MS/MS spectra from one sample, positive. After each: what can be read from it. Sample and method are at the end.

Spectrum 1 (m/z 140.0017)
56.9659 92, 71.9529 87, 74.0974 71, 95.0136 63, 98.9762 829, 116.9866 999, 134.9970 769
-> Likely inorganic or metal-containing ion. Confidence 0.80. Retention 13.6 min.

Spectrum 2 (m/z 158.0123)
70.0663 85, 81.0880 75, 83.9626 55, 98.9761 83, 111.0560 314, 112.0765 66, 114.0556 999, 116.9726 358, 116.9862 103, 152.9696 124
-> No annotation. Retention 13.6 min.

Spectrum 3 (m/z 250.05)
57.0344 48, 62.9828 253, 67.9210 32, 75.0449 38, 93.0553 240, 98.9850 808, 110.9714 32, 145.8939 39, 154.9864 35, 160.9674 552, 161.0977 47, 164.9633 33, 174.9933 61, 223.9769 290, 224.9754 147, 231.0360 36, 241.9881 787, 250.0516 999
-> Likely inorganic or metal-containing ion. Confidence 0.80. Retention 13.6 min.

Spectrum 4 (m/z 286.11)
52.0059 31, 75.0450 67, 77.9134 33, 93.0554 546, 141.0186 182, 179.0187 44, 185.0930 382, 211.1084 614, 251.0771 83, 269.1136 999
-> Fragments with one fitting formula: 93.0554 C3H9O3+, 75.0450 C3H7O2+. Retention 13.6 min.

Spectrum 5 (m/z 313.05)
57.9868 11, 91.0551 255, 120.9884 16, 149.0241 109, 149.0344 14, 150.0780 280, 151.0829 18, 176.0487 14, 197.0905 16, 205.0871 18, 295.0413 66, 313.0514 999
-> Fragments with one fitting formula: 91.0551 C7H7+. Commonly read as 91.0551 (benzyl or tropylium), though other structures fit. Retention 13.6 min.

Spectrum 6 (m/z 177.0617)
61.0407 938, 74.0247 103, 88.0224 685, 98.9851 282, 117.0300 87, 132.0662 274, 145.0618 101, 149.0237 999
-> Fragments with one fitting formula: 74.0247 C2H4NO2+. Retention 13.6 min.

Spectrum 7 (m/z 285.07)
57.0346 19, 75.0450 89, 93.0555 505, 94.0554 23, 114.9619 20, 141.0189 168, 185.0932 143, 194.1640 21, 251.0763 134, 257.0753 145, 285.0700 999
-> Fragments with one fitting formula: 93.0555 C3H9O3+, 75.0450 C3H7O2+. Retention 13.5 min.

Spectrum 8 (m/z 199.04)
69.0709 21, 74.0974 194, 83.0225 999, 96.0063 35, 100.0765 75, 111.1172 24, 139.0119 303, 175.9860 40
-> No annotation. Retention 13.6 min.

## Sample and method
Source: Cellulomonas_sp
Mass spectrometer: Q Exactive
Preparation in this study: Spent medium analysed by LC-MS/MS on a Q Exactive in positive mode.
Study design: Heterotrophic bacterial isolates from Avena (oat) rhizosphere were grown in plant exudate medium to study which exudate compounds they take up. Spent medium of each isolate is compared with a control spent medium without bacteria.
Method: Q Exactive, positive mode, LC-MS/MS
Strain: URHD0024
Material: spent medium
Treatment: bacterial isolate incubation in plant exudates
Study: Avena isolates exudates uptake
Accession: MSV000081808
